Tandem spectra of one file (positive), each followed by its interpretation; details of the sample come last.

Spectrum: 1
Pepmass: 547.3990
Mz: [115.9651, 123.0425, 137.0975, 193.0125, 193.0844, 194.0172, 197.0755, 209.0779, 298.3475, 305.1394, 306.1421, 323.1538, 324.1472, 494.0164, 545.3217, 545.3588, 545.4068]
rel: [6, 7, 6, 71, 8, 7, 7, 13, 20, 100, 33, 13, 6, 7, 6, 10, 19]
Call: Ion C33H55O6+, likely [M+H]+ of C33H54O6; structure open. A better scan would help confirm this. It comes off at 11.0 min.
Chance of each structure for C33H54O6 [M+H]+: trioctyl benzene-1,2,4-tricarboxylate, CCCCCCCCOC(=O)c1ccc(C(=O)OCCCCCCCC)c(C(=O)OCCCCCCCC)c1, p=17%; Tris(2-ethylhexyl)trimellitate, CCCCC(CC)COC(=O)c1ccc(C(=O)OCC(CC)CCCC)c(C(=O)OCC(CC)CCCC)c1, p=12%; tris(6-methylheptyl) benzene-1,2,4-tricarboxylate, CC(C)CCCCCOC(=O)c1ccc(C(=O)OCCCCCC(C)C)c(C(=O)OCCCCCC(C)C)c1, p=4%; something else, p=67%
Peaks: m/z 193.0125 C9H5O5+; m/z 305.1394 C17H21O5+

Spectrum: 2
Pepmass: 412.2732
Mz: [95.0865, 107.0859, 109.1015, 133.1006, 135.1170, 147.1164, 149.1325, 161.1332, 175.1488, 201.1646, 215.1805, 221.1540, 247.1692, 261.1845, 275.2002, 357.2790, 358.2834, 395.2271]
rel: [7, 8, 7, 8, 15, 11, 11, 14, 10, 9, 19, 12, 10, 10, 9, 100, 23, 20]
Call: Low-mass fragments fit 161.1332 C12H17+, 149.1325 C11H17+, 147.1164 C11H15+, 135.1170 C10H15+, 109.1015 C8H13+, 107.0859 C8H11+. No formula scored well. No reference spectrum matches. It comes off at 6.3 min.

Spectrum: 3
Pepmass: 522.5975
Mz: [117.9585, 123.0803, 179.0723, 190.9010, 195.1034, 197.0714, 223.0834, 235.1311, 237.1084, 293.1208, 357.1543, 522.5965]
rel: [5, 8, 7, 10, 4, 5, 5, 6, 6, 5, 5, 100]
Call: Ion formula probably C36H76N+. It comes off at 10.8 min.

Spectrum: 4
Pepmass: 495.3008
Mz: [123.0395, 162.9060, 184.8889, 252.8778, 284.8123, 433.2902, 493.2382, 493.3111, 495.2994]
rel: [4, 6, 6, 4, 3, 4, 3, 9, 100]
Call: Ion formula probably C33H39N2O2+. A better scan would help confirm this. It comes off at 9.4 min.

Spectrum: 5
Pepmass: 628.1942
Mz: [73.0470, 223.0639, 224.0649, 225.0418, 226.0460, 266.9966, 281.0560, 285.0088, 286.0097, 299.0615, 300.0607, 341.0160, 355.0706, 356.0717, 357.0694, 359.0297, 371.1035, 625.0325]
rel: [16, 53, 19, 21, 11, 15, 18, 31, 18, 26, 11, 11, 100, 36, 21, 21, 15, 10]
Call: Likely siloxane background ion. It comes off at 9.2 min.

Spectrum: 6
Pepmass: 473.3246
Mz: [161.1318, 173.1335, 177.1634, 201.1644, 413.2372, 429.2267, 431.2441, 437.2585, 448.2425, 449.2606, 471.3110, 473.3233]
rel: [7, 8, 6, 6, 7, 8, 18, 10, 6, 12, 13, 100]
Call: The ion is C27H46NaO5+. A better scan would help confirm this. It comes off at 6.5 min.

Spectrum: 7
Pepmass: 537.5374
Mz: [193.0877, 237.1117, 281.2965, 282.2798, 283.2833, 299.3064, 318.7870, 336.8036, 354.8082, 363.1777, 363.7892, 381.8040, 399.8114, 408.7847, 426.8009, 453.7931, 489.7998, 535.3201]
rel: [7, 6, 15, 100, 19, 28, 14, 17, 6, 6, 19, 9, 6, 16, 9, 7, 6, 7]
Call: Tentatively N-[2-(hexadecanoylamino)ethyl]hexadecanamide, CCCCCCCCCCCCCCCC(=O)NCCNC(=O)CCCCCCCCCCCCCCC or a related isomer (C34H68N2O2, [M+H]+). It comes off at 10.9 min.
Chance of each structure for C34H68N2O2 [M+H]+: N-[2-(hexadecanoylamino)ethyl]hexadecanamide, CCCCCCCCCCCCCCCC(=O)NCCNC(=O)CCCCCCCCCCCCCCC, p=63%; something else, p=37%
Peaks: m/z 281.2965 C18H37N2+; m/z 282.2798 C18H36NO+; m/z 299.3064 C18H39N2O+

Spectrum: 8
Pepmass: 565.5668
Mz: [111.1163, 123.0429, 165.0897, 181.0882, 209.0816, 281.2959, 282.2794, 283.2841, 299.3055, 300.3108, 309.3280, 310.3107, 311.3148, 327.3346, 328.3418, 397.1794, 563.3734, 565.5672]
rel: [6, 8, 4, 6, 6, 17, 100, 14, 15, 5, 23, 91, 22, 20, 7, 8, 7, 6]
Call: [M+H]+ of C36H72N2O2; probably N-[2-(hexadecanoylamino)ethyl]octadecanamide, CCCCCCCCCCCCCCCCCC(=O)NCCNC(=O)CCCCCCCCCCCCCCC or a near isomer. It comes off at 10.7 min.
Chance of each structure for C36H72N2O2 [M+H]+: N-[2-(hexadecanoylamino)ethyl]octadecanamide, CCCCCCCCCCCCCCCCCC(=O)NCCNC(=O)CCCCCCCCCCCCCCC, p=72%; something else, p=28%
Peaks: m/z 111.1163 C8H15+; m/z 281.2959 C18H37N2+; m/z 282.2794 C18H36NO+; m/z 299.3055 C18H39N2O+; m/z 309.3280 C20H41N2+; m/z 310.3107 C20H40NO+; m/z 565.5672 precursor

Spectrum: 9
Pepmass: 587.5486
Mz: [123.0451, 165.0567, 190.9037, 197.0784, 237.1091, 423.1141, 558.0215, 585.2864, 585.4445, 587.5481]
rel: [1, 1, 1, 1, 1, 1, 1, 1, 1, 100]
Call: The ion is C36H72N2NaO2+. This ion alone may not settle the call. It comes off at 10.3 min.

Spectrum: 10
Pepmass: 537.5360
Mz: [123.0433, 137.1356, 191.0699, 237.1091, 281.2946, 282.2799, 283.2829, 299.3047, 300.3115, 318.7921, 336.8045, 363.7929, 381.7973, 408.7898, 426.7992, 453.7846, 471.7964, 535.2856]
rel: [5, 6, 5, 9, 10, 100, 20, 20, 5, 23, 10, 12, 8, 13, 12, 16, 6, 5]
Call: Tentatively N-[2-(hexadecanoylamino)ethyl]hexadecanamide, CCCCCCCCCCCCCCCC(=O)NCCNC(=O)CCCCCCCCCCCCCCC or a related isomer (C34H68N2O2, [M+H]+). It comes off at 10.4 min.

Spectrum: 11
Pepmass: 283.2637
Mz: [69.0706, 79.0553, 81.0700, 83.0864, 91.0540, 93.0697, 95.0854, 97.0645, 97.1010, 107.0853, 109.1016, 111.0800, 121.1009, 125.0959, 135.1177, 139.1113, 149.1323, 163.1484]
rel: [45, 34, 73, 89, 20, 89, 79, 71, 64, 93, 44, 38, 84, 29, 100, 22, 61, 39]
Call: Ion C18H35O2+, likely [M+H]+ of C18H34O2; structure open. It comes off at 7.5 min.
Peaks: m/z 69.0706 C5H9+; m/z 79.0553 C6H7+; m/z 81.0700 C6H9+; m/z 83.0864 C6H11+; m/z 91.0540 C7H7+; m/z 93.0697 C7H9+; m/z 95.0854 C7H11+; m/z 97.0645 C6H9O+; m/z 97.1010 C7H13+; m/z 107.0853 C8H11+; m/z 109.1016 C8H13+; m/z 111.0800 C7H11O+; m/z 121.1009 C9H13+; m/z 125.0959 C8H13O+; m/z 135.1177 C10H15+; m/z 139.1113 C9H15O+; m/z 149.1323 C11H17+

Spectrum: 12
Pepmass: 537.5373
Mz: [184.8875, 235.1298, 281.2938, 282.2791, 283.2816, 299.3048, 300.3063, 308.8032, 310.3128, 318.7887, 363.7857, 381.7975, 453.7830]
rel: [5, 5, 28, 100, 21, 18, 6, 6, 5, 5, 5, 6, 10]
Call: Tentatively N-[2-(hexadecanoylamino)ethyl]hexadecanamide, CCCCCCCCCCCCCCCC(=O)NCCNC(=O)CCCCCCCCCCCCCCC or a related isomer (C34H68N2O2, [M+H]+). It comes off at 9.8 min.
Chance of each structure for C34H68N2O2 [M+H]+: N-[2-(hexadecanoylamino)ethyl]hexadecanamide, CCCCCCCCCCCCCCCC(=O)NCCNC(=O)CCCCCCCCCCCCCCC, p=64%; something else, p=36%
Peaks: m/z 282.2791 C18H36NO+; m/z 299.3048 C18H39N2O+

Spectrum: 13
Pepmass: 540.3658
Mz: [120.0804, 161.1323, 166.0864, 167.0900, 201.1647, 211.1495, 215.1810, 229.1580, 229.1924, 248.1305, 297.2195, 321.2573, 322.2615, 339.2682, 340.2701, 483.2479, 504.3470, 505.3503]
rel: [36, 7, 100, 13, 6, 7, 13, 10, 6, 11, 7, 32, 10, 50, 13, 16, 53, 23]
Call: [M+H]+ of C33H49NO5, probably Phe-DCA, CC(CCC(=O)NC(Cc1ccccc1)C(=O)O)C1CCC2C3CCC4CC(O)CCC4(C)C3CC(O)C12C. Class: Steroids and steroid derivatives. It comes off at 6.6 min.
Chance of each structure for C33H49NO5 [M+H]+: Phe-DCA, CC(CCC(=O)NC(Cc1ccccc1)C(=O)O)C1CCC2C3CCC4CC(O)CCC4(C)C3CC(O)C12C, p=72%; Phenylalanine conjugated chenodeoxycholic acid, CC(CCC(=O)NC(Cc1ccccc1)C(=O)O)C1CCC2C3C(O)CC4CC(O)CCC4(C)C3CCC12C, p=4%; something else, p=24%
Peaks: m/z 120.0804 C8H10N+ phenylalanine immonium; m/z 161.1323 C12H17+; m/z 166.0864 C9H12NO2+; m/z 201.1647 C15H21+; m/z 229.1580 C16H21O+; m/z 321.2573 C24H33+; m/z 339.2682 C24H35O+; m/z 504.3470 C33H46NO3+ loss of 2 H2O

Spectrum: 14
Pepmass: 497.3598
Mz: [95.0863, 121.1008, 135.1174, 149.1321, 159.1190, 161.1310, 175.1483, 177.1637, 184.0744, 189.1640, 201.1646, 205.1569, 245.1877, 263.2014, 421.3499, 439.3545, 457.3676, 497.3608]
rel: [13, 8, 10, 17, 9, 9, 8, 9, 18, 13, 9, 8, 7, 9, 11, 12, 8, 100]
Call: Low-mass fragments fit 149.1321 C11H17+, 135.1174 C10H15+, 121.1008 C9H13+, 95.0863 C7H11+. No formula scored well. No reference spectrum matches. It comes off at 6.7 min.

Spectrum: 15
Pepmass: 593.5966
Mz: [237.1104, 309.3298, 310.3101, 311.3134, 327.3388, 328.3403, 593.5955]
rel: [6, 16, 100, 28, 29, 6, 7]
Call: [M+H]+ of C38H76N2O2; probably CCCCCCCCCCCCCCCCCC(=O)NCCNC(=O)CCCCCCCCCCCCCCCCC or a near isomer. It comes off at 9.5 min.
Chance of each structure for C38H76N2O2 [M+H]+: CCCCCCCCCCCCCCCCCC(=O)NCCNC(=O)CCCCCCCCCCCCCCCCC, p=75%; something else, p=25%
Peaks: m/z 310.3101 C20H40NO+; m/z 593.5955 precursor

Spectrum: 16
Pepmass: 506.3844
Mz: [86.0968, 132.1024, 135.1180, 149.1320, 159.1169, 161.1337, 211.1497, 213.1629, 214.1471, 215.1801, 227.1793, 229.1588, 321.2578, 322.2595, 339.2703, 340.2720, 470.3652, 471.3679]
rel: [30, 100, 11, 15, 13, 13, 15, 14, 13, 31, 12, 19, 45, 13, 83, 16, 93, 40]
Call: [M+H]+ of C30H51NO5; probably leucinodeoxycholic acid, CC(C)CC(NC(=O)CCC(C)C1CCC2C3CCC4CC(O)CCC4(C)C3CC(O)C12C)C(=O)O or a near isomer. It comes off at 6.6 min.
Chance of each structure for C30H51NO5 [M+H]+: leucinodeoxycholic acid, CC(C)CC(NC(=O)CCC(C)C1CCC2C3CCC4CC(O)CCC4(C)C3CC(O)C12C)C(=O)O, p=74%; Ile-DCA, CCC(C)C(NC(=O)CCC(C)C1CCC2C3CCC4CC(O)CCC4(C)C3CC(O)C12C)C(=O)O, p=3%; something else, p=23%
Peaks: m/z 86.0968 C5H12N+; m/z 132.1024 C6H14NO2+; m/z 135.1180 C10H15+; m/z 149.1320 C11H17+; m/z 159.1169 C12H15+; m/z 215.1801 C16H23+; m/z 227.1793 C17H23+; m/z 229.1588 C16H21O+; m/z 470.3652 C30H48NO3+ loss of 2 H2O

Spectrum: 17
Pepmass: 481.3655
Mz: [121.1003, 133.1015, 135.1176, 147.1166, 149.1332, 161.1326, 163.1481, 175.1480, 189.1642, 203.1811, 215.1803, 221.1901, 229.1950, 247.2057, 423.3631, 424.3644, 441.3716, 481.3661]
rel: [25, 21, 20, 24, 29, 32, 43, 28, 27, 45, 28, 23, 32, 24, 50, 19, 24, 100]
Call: Ion C30H50NaO3+, likely [M+Na]+ of C30H50O3; structure open. It comes off at 7.6 min.
Peaks: m/z 133.1015 C10H13+; m/z 135.1176 C10H15+; m/z 147.1166 C11H15+; m/z 149.1332 C11H17+; m/z 161.1326 C12H17+; m/z 163.1481 C12H19+; m/z 175.1480 C13H19+; m/z 189.1642 C14H21+; m/z 215.1803 C16H23+; m/z 221.1901 C15H25O+; m/z 229.1950 C17H25+; m/z 247.2057 C17H27O+; m/z 423.3631 C30H47O+ loss of H3NaO2; m/z 481.3661 precursor

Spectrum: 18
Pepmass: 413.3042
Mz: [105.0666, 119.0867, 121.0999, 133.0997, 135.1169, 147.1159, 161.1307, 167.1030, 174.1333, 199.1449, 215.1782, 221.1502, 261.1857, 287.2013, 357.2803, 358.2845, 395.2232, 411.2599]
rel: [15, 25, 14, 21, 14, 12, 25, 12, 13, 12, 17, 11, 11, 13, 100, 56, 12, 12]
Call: Low-mass fragments fit 135.1169 C10H15+. Formula candidates: C25H42NaO3+, score 0.08. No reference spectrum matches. It comes off at 6.3 min.

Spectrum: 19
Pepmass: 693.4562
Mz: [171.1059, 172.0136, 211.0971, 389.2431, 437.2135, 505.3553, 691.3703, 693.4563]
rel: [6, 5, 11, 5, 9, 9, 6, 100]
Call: The ion is C37H66NaO10+. A better scan would help confirm this. It comes off at 9.2 min.

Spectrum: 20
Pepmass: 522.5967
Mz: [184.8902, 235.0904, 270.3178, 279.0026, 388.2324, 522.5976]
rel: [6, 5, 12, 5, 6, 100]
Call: Ion formula probably C36H76N+. It comes off at 9.1 min.

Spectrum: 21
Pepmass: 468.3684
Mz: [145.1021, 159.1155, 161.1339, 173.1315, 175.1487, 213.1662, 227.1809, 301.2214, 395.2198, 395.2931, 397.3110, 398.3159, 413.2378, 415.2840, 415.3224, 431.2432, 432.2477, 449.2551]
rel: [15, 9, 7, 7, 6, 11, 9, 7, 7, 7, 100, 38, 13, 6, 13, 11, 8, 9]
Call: [M+NH4]+ of C27H46O5; probably trihydroxycholestanoic acid, CC(CCCC(C)C1CCC2C3C(O)CC4CC(O)CCC4(C)C3CC(O)C12C)C(=O)O or a near isomer. Class: Steroids and steroid derivatives. It comes off at 6.4 min.
Chance of each structure for C27H46O5 [M+NH4]+: trihydroxycholestanoic acid, CC(CCCC(C)C1CCC2C3C(O)CC4CC(O)CCC4(C)C3CC(O)C12C)C(=O)O, p=10%; CCCC1C(O)C2C(CC(O)C3(C)C(C(C)CCC(=O)O)CCC23)C2(C)CCC(O)CC12, p=6%; 1beta,3alpha,7alpha-trihydroxy-5beta-cholestan-26-oic acid, CC(CCCC(C)C1CCC2C3C(O)CC4CC(O)CC(O)C4(C)C3CCC12C)C(=O)O, p=6%; CC(CCCC(C)C1CC(O)C2C3C(O)CC4CC(O)CCC4(C)C3CCC12C)C(=O)O, p=5%; something else, p=73%
Peaks: m/z 145.1021 C11H13+; m/z 175.1487 C13H19+; m/z 397.3110 C27H41O2+ loss of H9NO3; m/z 415.3224 C27H43O3+ loss of 2 H2O + NH3

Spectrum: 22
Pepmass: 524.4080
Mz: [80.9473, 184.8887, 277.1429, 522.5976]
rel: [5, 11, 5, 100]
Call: The ion is C27H59NO6P+. Much of the strong signal is not assigned to this ion. It comes off at 9.0 min.

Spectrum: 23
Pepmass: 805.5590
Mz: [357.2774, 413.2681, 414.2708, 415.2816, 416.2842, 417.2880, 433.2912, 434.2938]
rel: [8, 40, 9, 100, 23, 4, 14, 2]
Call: Ion formula probably C48H78NaO8+. Class: Steroids and steroid derivatives. It comes off at 6.4 min.
Chance of each structure for C48H78O8 [M+Na]+: CC(CCC(=O)OC1CCC2(C)C(C1)CC(O)C1C2CC(O)C2(C)C(C(C)CCC(=O)O)CCC12)C1CCC2C3CCC4CC(O)CCC4(C)C3CC(O)C12C, p=13%; CC(CCC(=O)OC1CCC2(C)C(C1)CC(O)C1C2CC(O)C2(C)C(C(C)CCC(=O)O)CCC12)C1CCC2C3C(O)CC4CC(O)CCC4(C)C3CCC12C, p=11%; something else, p=76%
Peaks: m/z 357.2774 C22H38NaO2+; m/z 415.2816 C24H40NaO4+

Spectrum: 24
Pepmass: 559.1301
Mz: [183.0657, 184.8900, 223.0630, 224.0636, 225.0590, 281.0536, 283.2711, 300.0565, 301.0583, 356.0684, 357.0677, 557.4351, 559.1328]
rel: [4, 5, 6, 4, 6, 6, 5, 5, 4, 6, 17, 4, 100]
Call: Likely siloxane background ion. A better scan would help confirm this. It comes off at 8.7 min.

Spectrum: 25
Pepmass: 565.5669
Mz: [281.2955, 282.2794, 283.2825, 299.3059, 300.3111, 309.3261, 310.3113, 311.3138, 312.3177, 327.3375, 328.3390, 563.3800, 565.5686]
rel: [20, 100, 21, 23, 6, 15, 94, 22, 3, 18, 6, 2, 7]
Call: [M+H]+ of C36H72N2O2; probably N-[2-(hexadecanoylamino)ethyl]octadecanamide, CCCCCCCCCCCCCCCCCC(=O)NCCNC(=O)CCCCCCCCCCCCCCC or a near isomer. Class: Fatty Acyls. It comes off at 10.2 min.
Chance of each structure for C36H72N2O2 [M+H]+: N-[2-(hexadecanoylamino)ethyl]octadecanamide, CCCCCCCCCCCCCCCCCC(=O)NCCNC(=O)CCCCCCCCCCCCCCC, p=73%; something else, p=27%
Peaks: m/z 281.2955 C18H37N2+; m/z 282.2794 C18H36NO+; m/z 299.3059 C18H39N2O+; m/z 309.3261 C20H41N2+; m/z 310.3113 C20H40NO+; m/z 327.3375 C20H43N2O+; m/z 565.5686 precursor

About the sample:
Sample origin: Acinonyx jubatus
Instrument: maXis
Method: C18 positive ESI maXis
Health: healthy
Material: feces
Treatment: original diet (Special Beef)
Project: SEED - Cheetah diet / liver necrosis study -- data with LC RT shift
